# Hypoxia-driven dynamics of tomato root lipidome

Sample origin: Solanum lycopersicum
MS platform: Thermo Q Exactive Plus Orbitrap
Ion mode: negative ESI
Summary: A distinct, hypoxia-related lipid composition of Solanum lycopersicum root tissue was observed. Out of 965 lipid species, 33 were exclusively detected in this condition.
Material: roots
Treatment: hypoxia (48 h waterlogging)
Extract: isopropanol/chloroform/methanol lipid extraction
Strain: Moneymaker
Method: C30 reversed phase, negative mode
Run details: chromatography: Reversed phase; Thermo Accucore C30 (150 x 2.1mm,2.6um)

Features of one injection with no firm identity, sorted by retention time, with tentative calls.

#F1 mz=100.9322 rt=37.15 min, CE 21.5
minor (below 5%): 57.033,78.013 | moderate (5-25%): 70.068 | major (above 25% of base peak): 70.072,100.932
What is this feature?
Likely inorganic or metal-containing ion. A better scan would help confirm this.

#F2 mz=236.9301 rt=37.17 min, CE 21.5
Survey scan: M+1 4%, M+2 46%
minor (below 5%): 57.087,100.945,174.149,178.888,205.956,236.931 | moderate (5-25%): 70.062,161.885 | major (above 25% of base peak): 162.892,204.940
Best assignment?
Likely inorganic or metal-containing ion.

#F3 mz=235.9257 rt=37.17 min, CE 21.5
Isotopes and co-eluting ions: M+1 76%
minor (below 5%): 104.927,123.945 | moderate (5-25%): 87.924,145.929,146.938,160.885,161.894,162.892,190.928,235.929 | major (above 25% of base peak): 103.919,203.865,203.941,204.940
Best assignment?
Likely inorganic or metal-containing ion.
